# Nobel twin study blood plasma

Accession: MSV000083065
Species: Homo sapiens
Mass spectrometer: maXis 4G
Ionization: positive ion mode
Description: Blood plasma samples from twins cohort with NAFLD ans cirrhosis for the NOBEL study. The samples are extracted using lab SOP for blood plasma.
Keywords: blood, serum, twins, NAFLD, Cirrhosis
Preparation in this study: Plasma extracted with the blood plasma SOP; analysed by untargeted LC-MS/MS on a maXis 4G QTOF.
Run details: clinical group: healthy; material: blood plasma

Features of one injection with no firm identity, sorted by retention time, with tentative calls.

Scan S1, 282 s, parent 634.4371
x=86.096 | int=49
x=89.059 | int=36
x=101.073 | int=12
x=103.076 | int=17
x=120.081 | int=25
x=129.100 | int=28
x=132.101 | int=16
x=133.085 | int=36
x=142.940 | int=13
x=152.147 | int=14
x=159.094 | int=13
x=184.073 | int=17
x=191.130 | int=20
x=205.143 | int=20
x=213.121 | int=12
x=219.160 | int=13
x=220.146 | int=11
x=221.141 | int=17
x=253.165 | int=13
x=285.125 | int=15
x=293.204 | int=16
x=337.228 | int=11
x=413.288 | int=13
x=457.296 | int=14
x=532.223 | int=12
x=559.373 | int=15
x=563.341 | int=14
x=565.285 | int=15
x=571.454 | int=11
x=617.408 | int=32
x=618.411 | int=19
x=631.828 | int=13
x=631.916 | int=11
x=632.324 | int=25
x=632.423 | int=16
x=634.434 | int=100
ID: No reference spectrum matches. Formula: undetermined. Fragments with one fitting formula: 120.081 C8H10N+, 103.076 C5H11O2+, 89.059 C4H9O2+, 86.096 C5H12N+. Commonly read as 120.081 (phenylalanine immonium), 89.059 (polyethylene glycol unit), though other structures fit.

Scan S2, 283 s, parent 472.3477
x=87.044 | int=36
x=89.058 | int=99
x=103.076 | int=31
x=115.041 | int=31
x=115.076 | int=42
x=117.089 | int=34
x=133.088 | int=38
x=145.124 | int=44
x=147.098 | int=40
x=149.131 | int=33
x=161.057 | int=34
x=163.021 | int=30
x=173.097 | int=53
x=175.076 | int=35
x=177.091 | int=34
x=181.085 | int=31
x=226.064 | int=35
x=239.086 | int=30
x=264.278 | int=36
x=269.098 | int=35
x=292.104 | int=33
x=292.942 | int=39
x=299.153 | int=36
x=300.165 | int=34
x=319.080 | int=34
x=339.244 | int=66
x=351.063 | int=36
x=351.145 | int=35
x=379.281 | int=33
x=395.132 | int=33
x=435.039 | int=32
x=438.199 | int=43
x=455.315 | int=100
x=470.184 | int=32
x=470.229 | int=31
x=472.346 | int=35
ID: Ion formula probably C22H50NO9+. This spectrum alone may not be enough to confirm it. Much of the strong signal is not assigned to this ion.

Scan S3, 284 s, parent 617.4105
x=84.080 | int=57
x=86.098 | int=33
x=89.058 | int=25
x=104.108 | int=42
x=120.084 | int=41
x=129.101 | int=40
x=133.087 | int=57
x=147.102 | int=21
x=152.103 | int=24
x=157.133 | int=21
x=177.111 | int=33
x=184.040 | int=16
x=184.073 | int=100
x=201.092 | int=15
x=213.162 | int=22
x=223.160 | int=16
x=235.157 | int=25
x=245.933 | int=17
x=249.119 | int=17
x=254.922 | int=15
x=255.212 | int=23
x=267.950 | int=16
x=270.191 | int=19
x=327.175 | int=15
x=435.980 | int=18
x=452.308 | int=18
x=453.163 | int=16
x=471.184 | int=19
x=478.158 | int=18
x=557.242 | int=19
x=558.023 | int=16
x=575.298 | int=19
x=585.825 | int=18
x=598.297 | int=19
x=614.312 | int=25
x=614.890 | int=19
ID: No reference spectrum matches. Formula: undetermined. Fragments with one fitting formula: 147.102 C7H15O3+, 84.080 C5H10N+. Commonly read as 84.080 (lysine or pipecolate immonium), though other structures fit.

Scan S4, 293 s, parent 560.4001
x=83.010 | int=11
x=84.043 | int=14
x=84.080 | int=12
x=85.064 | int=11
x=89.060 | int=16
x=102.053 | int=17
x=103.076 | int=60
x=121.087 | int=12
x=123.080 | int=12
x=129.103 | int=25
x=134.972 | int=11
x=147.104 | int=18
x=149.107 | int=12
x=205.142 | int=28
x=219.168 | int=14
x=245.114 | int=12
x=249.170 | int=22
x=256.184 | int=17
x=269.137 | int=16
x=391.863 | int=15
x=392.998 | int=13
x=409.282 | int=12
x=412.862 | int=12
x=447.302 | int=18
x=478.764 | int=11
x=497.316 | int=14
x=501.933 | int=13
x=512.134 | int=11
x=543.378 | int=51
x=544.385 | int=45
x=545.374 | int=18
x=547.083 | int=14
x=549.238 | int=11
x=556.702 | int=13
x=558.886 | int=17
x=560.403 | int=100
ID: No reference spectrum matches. Formula: undetermined. Fragments with one fitting formula: 149.107 C9H13N2+, 129.103 C6H13N2O+, 123.080 C8H11O+, 103.076 C5H11O2+.

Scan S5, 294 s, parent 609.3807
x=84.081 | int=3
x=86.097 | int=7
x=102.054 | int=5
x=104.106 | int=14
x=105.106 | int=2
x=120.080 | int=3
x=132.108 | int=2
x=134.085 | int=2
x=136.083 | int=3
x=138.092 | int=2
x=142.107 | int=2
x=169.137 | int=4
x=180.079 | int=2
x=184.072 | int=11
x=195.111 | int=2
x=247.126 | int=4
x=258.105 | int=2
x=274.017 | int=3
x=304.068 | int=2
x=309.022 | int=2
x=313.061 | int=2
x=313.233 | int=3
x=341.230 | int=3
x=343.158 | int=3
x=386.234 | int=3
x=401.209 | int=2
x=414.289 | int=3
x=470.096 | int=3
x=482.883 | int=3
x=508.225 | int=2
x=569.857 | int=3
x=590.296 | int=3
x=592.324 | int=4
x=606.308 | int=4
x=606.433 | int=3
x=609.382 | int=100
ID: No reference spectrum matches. Formula: undetermined. Fragments with one fitting formula: 138.092 C8H12NO+, 102.054 C4H8NO2+, 84.081 C5H10N+. Commonly read as 84.081 (lysine or pipecolate immonium), though other structures fit.

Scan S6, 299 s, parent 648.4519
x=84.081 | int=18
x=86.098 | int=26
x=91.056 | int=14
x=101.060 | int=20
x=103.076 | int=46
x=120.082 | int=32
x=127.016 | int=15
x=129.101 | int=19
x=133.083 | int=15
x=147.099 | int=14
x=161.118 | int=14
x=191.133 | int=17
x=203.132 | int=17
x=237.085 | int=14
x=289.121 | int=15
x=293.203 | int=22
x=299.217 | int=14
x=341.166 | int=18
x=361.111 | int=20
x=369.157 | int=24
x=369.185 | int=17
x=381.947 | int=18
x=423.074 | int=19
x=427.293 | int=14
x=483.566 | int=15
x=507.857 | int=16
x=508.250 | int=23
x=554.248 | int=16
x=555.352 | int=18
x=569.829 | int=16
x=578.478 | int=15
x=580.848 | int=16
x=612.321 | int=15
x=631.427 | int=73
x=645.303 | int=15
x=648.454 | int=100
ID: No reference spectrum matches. Formula: undetermined. Fragments with one fitting formula: 103.076 C5H11O2+, 101.060 C5H9O2+, 84.081 C5H10N+. Commonly read as 84.081 (lysine or pipecolate immonium), though other structures fit.

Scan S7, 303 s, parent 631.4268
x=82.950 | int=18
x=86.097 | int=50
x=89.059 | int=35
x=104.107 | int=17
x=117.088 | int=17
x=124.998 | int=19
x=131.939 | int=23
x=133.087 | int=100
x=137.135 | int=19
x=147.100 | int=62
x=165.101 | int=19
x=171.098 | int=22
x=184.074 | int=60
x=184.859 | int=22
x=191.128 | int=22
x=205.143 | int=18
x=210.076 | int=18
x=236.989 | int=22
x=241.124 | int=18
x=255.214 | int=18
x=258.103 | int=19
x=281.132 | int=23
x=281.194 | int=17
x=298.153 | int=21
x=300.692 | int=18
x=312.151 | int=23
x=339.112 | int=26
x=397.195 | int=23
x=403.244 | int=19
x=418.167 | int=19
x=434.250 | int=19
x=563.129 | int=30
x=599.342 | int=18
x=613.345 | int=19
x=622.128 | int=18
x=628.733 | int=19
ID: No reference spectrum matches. Formula: undetermined. Fragments with one fitting formula: 104.107 C5H14NO+, 86.097 C5H12N+. Commonly read as 104.107 (choline), though other structures fit.

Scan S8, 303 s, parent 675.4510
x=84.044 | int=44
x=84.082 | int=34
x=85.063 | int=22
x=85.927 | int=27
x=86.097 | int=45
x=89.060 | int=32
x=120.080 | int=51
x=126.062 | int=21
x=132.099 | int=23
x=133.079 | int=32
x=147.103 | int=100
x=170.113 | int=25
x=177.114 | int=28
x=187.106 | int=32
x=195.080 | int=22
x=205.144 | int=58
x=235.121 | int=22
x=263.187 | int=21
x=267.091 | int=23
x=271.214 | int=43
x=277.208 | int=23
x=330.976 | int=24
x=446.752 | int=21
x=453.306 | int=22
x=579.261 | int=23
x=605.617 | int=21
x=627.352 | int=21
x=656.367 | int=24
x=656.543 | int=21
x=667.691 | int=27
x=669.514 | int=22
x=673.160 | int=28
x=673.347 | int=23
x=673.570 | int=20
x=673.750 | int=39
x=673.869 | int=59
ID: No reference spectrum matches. Formula: undetermined. Fragments with one fitting formula: 120.080 C8H10N+, 89.060 C4H9O2+, 86.097 C5H12N+, 84.044 C4H6NO+. Commonly read as 120.080 (phenylalanine immonium), 89.060 (polyethylene glycol unit), 86.097 (leucine or isoleucine immonium), though other structures fit.

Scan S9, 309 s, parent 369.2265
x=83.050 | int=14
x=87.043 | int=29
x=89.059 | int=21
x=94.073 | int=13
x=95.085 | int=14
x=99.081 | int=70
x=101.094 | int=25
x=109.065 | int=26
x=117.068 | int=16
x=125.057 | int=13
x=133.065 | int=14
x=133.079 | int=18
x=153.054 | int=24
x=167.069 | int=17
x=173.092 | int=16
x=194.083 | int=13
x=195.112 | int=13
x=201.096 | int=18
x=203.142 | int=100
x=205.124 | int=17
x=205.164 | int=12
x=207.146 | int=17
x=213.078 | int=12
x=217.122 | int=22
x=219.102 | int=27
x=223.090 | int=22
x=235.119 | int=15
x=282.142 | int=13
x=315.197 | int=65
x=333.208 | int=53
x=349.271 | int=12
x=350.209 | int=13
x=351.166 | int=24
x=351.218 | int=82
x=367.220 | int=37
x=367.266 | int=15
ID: Ion formula probably C20H33O6+.

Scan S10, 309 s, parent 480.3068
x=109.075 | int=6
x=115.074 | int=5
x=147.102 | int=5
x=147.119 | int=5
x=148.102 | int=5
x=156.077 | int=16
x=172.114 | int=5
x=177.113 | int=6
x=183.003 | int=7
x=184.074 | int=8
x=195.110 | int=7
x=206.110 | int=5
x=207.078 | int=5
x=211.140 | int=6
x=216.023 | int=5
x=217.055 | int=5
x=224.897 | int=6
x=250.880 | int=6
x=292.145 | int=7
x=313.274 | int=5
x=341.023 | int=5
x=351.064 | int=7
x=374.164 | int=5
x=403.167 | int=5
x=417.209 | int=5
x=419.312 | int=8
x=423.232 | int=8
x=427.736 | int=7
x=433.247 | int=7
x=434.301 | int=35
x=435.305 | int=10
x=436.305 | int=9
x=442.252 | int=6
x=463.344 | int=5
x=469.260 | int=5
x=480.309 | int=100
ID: Ion formula probably C25H42N3O6+.

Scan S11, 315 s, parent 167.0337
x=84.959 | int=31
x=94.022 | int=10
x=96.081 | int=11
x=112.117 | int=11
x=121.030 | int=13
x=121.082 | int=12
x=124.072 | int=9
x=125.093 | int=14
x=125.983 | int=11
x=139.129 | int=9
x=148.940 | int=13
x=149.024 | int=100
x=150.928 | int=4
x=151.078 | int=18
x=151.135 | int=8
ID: Ion C8H7O4+, likely [M+H]+ of C8H6O4; structure open.

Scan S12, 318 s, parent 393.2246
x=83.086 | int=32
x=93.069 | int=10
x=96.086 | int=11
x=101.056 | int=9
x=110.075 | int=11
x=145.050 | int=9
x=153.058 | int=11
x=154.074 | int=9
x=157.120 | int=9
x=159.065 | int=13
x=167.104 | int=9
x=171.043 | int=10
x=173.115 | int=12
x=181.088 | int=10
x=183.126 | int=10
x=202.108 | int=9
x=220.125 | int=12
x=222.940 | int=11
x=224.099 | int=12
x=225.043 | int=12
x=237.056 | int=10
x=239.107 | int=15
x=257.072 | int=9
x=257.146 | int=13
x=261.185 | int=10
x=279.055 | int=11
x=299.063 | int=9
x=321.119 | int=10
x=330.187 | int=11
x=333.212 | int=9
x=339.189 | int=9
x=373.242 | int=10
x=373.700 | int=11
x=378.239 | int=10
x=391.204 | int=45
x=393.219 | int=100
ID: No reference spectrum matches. Formula: undetermined. Fragments with one fitting formula: 159.065 C7H11O4+, 145.050 C6H9O4+, 93.069 C7H9+.

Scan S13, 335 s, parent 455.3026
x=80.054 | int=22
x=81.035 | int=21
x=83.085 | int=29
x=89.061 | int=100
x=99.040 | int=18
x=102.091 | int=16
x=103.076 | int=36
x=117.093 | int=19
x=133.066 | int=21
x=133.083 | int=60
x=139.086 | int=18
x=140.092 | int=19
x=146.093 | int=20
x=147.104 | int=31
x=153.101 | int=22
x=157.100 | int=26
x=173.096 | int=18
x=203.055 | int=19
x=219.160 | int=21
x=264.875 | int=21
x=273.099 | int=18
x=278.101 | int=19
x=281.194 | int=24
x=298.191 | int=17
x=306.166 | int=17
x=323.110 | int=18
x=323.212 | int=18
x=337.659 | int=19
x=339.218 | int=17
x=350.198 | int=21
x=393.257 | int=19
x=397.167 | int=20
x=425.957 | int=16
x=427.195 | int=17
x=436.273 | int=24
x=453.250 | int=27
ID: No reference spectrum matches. Formula: undetermined. Fragments with one fitting formula: 102.091 C5H12NO+, 83.085 C6H11+.

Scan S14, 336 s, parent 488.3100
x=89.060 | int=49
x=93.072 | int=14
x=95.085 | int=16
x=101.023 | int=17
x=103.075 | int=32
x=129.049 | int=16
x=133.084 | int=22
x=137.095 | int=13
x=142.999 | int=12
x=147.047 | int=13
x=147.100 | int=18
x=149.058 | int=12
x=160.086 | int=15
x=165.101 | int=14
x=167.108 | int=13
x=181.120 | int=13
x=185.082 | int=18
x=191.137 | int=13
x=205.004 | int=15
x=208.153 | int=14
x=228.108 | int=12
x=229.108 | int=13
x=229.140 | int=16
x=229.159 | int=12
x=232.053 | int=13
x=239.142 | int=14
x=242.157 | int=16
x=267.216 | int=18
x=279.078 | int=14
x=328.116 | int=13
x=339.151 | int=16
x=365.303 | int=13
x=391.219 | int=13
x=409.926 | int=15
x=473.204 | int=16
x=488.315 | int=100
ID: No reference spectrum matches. Formula: undetermined. Fragments with one fitting formula: 103.075 C5H11O2+, 101.023 C4H5O3+, 95.085 C7H11+, 89.060 C4H9O2+. Commonly read as 89.060 (polyethylene glycol unit), though other structures fit.

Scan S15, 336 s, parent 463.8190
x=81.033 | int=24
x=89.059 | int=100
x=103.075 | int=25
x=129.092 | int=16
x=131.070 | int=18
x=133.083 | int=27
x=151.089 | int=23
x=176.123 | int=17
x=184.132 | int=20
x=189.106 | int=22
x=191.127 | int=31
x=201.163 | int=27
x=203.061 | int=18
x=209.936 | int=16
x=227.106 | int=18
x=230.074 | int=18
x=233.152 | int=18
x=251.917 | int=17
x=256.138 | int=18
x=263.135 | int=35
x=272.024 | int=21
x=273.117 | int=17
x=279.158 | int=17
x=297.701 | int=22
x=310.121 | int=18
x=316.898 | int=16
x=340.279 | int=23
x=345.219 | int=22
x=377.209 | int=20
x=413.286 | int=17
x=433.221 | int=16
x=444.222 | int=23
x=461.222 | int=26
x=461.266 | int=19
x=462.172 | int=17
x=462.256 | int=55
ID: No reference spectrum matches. Formula: undetermined. Fragments with one fitting formula: 131.070 C6H11O3+, 103.075 C5H11O2+.

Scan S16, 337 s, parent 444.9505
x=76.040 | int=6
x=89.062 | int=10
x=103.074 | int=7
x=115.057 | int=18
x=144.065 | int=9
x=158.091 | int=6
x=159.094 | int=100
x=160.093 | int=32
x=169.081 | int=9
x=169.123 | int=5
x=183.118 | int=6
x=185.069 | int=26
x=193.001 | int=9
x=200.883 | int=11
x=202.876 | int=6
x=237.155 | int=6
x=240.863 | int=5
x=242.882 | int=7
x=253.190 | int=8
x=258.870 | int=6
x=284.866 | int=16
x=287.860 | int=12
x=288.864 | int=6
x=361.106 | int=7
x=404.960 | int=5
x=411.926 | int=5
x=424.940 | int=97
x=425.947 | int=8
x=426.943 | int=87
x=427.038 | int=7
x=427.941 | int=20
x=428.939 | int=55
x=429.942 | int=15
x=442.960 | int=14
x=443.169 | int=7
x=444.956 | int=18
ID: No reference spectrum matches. Formula: undetermined. Fragments with one fitting formula: 144.065 C6H10NO3+, 76.040 C2H6NO2+.
